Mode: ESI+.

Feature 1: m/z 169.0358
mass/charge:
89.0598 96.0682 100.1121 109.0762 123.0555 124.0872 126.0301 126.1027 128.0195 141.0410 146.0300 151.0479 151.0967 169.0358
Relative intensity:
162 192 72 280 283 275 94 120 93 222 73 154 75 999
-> Composition C5H5N4O3+; not identified further. A better scan would help confirm this. Much of the strong signal is not assigned to this ion. Observed at 0.4 min.

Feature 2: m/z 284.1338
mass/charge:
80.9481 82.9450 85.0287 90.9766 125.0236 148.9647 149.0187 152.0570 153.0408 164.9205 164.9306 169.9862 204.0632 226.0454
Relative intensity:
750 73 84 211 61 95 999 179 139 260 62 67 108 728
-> No formula scored well. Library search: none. Observed at 0.4 min.

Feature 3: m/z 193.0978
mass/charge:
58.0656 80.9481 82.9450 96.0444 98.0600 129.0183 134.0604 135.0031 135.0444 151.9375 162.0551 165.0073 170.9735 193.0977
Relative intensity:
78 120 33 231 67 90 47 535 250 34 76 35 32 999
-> Best ion formula, uncertain: C10H13N2O2+. Observed at 0.4 min.

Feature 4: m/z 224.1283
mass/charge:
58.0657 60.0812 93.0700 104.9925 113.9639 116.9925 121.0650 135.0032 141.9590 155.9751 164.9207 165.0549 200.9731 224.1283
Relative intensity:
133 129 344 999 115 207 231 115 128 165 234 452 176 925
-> Best ion formula, uncertain: C12H18NO3+. Observed at 0.4 min.

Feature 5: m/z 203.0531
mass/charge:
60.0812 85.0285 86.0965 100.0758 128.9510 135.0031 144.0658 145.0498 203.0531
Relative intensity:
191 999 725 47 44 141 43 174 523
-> No formula scored well. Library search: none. Observed at 0.4 min.

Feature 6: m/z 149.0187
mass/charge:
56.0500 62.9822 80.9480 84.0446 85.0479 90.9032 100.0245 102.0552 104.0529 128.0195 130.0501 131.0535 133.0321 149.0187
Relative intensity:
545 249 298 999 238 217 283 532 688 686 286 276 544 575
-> No formula scored well. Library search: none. Observed at 0.4 min.

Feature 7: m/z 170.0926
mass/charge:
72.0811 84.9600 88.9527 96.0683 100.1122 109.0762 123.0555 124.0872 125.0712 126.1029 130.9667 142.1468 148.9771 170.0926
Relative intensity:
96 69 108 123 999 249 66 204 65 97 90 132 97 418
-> Composition C7H12N3O2+; not identified further. Much of the strong signal is not assigned to this ion. Observed at 0.4 min.

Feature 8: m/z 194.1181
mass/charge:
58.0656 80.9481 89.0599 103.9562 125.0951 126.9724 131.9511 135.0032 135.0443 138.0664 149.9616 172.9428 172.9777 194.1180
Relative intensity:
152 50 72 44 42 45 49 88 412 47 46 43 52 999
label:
[C3H8N+] - - - - - - - [C8H7O2+] - - - - [C11H16NO2+ (precursor)]
-> Best ion formula, uncertain: C11H16NO2+. Observed at 0.5 min.
Structure candidates for C11H16NO2 [M]+, most likely first: (3-carboxyphenyl)methyl-trimethylazanium, C[N+](C)(C)Cc1cccc(C(=O)O)c1 (37%); (4-carboxyphenyl)methyl-trimethylazanium, C[N+](C)(C)Cc1ccc(C(=O)O)cc1 (5%); none of these (58%)

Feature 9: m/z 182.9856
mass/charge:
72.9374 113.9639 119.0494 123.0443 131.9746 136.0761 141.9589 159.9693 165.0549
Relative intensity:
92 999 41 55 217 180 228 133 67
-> Reads as iron adduct ion (FeC5H7N2O2+). Observed at 0.5 min.

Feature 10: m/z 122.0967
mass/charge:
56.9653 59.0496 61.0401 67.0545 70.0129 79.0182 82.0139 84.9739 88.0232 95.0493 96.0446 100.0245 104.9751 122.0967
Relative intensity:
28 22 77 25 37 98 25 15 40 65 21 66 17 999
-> Best ion formula, uncertain: C8H12N+. A better scan would help confirm this. Observed at 0.5 min.

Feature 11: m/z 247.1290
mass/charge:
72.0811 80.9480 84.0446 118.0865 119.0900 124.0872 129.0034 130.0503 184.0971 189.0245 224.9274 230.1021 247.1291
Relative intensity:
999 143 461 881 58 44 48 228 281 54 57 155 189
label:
[C4H10N+] - [C4H6NO+] [C5H12NO2+] - - - [C5H8NO3+] [C9H14NO3+] - - [C10H16NO5+] [C10H19N2O5+ (precursor)]
-> Tentatively gamma-glutamylvaline, CC(C)C(NC(=O)CCC(N)C(=O)O)C(=O)O (C10H18N2O5, [M+H]+). Observed at 0.5 min.
Structure candidates for C10H18N2O5 [M+H]+, most likely first: gamma-glutamylvaline, CC(C)C(NC(=O)CCC(N)C(=O)O)C(=O)O (70%); 2-amino-5-[[(1S)-1-carboxybutyl]amino]-5-oxopentanoic acid, CCCC(NC(=O)CCC(N)C(=O)O)C(=O)O (4%); none of these (26%)

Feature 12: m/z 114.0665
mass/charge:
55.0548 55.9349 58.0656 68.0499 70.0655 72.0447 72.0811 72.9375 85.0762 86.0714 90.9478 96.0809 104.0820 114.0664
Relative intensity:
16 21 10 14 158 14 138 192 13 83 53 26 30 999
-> Best ion formula, uncertain: C4H8N3O+. Observed at 0.5 min.

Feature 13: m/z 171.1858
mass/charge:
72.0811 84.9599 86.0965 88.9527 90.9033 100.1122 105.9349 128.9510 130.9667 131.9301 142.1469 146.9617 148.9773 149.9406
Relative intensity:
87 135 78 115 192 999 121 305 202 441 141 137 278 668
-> C10H23N2+; most likely C10H22N2 as [M+H]+. No structure assigned. Much of the strong signal is not assigned to this ion. Observed at 0.5 min.

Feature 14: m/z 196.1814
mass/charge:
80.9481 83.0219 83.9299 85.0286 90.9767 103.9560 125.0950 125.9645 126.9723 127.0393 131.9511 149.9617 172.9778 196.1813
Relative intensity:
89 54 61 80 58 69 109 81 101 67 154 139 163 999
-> No formula scored well. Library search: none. Observed at 0.5 min.

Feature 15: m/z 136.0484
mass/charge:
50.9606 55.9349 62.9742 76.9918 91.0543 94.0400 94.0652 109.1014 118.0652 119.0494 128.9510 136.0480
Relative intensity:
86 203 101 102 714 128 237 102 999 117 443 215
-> Best ion formula, uncertain: C4H7N3NaO+. Another ion of the same compound would help confirm this. Observed at 0.5 min.

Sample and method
Species: Homo sapiens
MS platform: Q Exactive
Material: serum
Dataset: U19 T1000 Serum Untargeted Metabolomics
